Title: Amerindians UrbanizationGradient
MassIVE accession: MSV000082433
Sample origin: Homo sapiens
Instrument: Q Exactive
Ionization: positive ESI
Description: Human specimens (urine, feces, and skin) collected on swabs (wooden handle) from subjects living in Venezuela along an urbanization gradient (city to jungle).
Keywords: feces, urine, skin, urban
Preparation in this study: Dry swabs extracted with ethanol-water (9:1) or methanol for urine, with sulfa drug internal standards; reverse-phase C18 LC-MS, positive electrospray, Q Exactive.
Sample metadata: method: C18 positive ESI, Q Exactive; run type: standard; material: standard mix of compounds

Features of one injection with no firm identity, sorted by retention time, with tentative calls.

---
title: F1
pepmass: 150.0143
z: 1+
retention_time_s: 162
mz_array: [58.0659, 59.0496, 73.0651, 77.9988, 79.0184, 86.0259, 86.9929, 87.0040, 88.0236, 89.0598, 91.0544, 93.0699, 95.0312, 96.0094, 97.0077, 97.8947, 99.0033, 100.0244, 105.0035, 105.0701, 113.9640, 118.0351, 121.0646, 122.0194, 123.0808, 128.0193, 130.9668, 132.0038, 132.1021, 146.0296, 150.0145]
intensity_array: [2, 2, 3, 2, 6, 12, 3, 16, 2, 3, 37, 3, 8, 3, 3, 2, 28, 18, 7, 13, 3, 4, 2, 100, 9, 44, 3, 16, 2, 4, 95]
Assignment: Neutral losses: H2O to 132.0038, CO to 122.0194. By mass alone: 79.0184 C5H3O+. No formula scored well. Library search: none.

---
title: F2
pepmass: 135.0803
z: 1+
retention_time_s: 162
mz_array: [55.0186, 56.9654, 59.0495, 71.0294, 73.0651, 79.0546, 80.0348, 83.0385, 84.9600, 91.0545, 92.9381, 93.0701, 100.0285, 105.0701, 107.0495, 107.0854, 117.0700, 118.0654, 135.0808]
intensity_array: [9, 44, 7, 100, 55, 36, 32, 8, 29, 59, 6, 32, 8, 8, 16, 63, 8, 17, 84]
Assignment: The ion is C9H11O+.

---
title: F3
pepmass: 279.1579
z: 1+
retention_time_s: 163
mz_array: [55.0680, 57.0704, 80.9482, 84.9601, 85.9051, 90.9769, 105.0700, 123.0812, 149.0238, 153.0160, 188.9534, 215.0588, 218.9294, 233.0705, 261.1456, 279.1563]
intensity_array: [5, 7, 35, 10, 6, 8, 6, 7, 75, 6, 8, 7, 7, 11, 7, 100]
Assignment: By mass alone: 105.0700 C8H9+, 57.0704 C4H9+. No formula scored well. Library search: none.

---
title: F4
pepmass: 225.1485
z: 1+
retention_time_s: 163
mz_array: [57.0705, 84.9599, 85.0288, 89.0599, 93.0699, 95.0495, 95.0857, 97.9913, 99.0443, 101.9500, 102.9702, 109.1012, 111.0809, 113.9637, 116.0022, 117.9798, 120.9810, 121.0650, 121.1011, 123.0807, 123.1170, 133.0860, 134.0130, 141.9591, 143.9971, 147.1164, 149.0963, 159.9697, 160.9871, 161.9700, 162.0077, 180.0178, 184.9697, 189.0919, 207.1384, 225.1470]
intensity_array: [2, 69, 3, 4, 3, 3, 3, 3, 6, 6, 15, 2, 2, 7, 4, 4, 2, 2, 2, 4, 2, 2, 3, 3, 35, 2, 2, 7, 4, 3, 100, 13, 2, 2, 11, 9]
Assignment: Ion formula probably C13H21O3+. This scan alone may not settle the call. Much of the strong signal is not assigned to this ion.

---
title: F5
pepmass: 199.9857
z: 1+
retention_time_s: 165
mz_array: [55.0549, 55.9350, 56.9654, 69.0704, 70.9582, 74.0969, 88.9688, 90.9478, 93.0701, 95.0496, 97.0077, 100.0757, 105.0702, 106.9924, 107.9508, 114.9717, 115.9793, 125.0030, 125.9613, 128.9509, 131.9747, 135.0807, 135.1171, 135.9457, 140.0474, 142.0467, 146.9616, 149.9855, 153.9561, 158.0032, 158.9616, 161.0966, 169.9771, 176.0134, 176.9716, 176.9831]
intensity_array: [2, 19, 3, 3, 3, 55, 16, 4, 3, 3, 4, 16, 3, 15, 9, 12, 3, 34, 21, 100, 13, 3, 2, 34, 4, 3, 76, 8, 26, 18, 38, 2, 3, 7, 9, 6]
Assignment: Reads as inorganic or metal-containing ion. (p = 0.80)

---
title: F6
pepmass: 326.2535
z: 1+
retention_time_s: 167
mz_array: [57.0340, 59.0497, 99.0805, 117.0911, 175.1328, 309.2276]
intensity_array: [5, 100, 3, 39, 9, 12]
label: ["C3H5O+", "C3H7O+", null, "C6H13O2+", "C9H19O3+", "C15H33O6+"]
Assignment: Likely PPG (5), CC(O)COC(C)COC(C)COC(C)COC(C)CO (C15H32O6, [M+NH4]+). Class: Organooxygen compounds. (p = 0.71).
Chance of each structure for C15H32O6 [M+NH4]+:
  0.71 PPG (5), CC(O)COC(C)COC(C)COC(C)COC(C)CO
  0.09 OCCCOCCCOCCCOCCCOCCCO
  0.03 CC(O)COCC(C)OC(C)COCC(C)OC(C)CO
  0.17 other

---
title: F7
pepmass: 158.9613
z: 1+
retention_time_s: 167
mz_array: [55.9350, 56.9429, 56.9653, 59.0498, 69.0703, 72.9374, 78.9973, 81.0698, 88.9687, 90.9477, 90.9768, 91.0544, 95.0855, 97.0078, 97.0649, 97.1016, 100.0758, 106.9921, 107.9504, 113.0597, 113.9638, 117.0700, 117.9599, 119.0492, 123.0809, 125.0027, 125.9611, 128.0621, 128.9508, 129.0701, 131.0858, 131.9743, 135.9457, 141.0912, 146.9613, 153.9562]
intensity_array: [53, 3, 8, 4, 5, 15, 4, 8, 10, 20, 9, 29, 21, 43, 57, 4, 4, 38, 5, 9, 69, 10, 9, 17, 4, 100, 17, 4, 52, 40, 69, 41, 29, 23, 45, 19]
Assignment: Likely iron adduct ion: FeC3H5NO3+. (p = 0.97)

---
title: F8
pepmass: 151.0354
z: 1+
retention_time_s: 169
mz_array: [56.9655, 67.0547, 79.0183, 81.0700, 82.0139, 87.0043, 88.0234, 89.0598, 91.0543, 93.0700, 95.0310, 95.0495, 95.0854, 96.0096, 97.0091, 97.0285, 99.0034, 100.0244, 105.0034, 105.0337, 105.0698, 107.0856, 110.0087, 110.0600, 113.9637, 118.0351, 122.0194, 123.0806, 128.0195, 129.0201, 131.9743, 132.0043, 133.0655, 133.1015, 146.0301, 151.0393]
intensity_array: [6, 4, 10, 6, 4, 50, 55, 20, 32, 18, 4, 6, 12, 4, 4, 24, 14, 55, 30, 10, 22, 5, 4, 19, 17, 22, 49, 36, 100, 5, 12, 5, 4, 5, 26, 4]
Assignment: Likely magnesium adduct ion: MgC5H7N2O2+. (p = 0.64)

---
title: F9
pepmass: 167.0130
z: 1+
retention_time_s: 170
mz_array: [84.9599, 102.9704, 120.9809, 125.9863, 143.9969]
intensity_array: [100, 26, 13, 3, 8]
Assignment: Reads as inorganic or metal-containing ion. (p = 0.80)

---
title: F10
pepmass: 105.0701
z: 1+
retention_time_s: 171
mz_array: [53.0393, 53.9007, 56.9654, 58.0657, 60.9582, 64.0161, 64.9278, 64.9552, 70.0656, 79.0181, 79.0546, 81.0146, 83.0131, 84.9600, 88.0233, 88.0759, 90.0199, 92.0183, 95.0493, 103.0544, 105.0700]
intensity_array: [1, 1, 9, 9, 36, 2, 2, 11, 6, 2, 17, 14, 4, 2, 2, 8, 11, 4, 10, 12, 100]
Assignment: By mass alone: 103.0544 C8H7+, 79.0546 C6H7+. No formula scored well. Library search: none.

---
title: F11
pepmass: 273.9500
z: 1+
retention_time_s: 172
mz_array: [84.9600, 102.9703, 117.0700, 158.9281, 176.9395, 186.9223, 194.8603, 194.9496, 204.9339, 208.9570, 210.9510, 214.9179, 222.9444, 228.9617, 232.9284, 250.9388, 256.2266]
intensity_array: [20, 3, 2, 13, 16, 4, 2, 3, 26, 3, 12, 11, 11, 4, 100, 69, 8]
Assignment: Reads as inorganic or metal-containing ion. (p = 0.80)

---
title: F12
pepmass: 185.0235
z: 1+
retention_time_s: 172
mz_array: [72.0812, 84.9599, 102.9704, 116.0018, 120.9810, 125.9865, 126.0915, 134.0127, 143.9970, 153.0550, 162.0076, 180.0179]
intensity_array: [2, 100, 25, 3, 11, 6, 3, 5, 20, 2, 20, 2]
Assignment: Likely calcium adduct ion: CaC5H9N2O3+. (p = 0.93)

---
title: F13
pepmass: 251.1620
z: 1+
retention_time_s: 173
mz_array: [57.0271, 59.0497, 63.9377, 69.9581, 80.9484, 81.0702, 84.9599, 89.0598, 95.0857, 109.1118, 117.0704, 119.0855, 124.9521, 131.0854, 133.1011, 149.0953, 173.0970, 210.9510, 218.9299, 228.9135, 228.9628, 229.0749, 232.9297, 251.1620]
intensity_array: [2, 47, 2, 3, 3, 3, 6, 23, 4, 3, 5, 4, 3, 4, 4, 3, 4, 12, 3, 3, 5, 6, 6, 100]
label: [null, "C3H7O+", null, null, null, "C6H9+", null, null, "C7H11+", null, "C9H9+", "C9H11+", null, "C10H11+", "C10H13+", "C10H13O+", null, null, null, null, null, null, null, "C13H24NaO3+ (precursor)"]
Assignment: C13H24NaO3+; most likely C13H24O3 as [M+Na]+. No structure assigned. This ion alone may not settle the call. (p = 0.88)

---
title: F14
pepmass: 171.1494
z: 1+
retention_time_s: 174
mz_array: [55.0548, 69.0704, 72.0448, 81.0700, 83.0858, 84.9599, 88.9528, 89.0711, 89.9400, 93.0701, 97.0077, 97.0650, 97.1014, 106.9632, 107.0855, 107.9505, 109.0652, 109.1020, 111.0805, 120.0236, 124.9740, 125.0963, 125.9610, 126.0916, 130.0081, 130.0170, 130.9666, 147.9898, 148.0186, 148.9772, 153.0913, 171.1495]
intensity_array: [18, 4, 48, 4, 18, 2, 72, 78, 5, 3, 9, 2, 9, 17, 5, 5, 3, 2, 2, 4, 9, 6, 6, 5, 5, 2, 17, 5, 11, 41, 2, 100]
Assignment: C9H19N2O+; most likely C9H18N2O as [M+H]+. No structure assigned.

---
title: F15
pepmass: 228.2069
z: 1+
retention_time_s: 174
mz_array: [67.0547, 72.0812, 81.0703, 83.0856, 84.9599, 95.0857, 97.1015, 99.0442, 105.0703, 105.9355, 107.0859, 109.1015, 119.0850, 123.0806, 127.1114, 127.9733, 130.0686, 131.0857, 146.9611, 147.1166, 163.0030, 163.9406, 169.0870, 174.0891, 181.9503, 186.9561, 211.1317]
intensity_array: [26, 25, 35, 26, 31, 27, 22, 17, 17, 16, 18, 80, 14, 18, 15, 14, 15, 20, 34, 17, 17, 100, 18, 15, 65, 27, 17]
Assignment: Ion formula probably C12H26N3O+. This scan alone may not settle the call.

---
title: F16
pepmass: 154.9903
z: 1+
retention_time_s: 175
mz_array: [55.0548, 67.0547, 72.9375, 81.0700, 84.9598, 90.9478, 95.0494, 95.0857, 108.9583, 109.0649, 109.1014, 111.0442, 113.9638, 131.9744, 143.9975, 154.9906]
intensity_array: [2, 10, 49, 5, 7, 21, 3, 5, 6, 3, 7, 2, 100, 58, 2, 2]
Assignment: Reads as inorganic or metal-containing ion. (p = 0.80)
